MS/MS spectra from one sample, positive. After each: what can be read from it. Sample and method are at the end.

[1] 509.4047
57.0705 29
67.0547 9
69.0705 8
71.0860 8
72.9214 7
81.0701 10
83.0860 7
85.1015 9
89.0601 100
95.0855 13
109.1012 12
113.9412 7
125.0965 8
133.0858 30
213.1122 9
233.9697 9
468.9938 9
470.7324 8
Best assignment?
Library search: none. No confident formula. Low-mass fragments fit 133.0858 C6H13O3+, 125.0965 C8H13O+, 109.1012 C8H13+, 95.0855 C7H11+, 89.0601 C4H9O2+, 85.1015 C6H13+, 83.0860 C6H11+, 81.0701 C6H9+, 71.0860 C5H11+, 69.0705 C5H9+, 67.0547 C5H7+, 57.0705 C4H9+. Possible markers: 133.0858 (polyethylene glycol unit), 89.0601 (polyethylene glycol unit). Observed at 10.2 min.

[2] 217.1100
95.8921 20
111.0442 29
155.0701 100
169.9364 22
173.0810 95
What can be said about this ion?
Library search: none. No confident formula. Observed at 13.1 min.

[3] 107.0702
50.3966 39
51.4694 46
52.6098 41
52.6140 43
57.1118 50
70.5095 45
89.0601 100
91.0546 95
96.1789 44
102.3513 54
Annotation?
Composition C4H11O3+; not identified further. This scan alone may not settle the call. Some main peaks are unassigned, so the spectrum may be mixed. Observed at 11.5 min.

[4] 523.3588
57.0707 6 C4H9+
80.0434 6
89.0601 15
211.0938 50 C9H16NaO4+
267.1204 11 C12H20NaO5+
313.2704 8
326.3128 8
470.5058 8
523.3572 100 precursor
Best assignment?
Ion formula probably C28H52NaO7+. Observed at 12.0 min.

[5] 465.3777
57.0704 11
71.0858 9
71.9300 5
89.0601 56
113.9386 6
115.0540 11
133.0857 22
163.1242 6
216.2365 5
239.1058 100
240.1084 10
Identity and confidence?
Ion formula probably C25H53O7+. This ion alone may not settle the call. Observed at 10.3 min.

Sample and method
The study covers: Bacteria, Fungi
Mass spectrometer: Q Exactive Plus
Sample: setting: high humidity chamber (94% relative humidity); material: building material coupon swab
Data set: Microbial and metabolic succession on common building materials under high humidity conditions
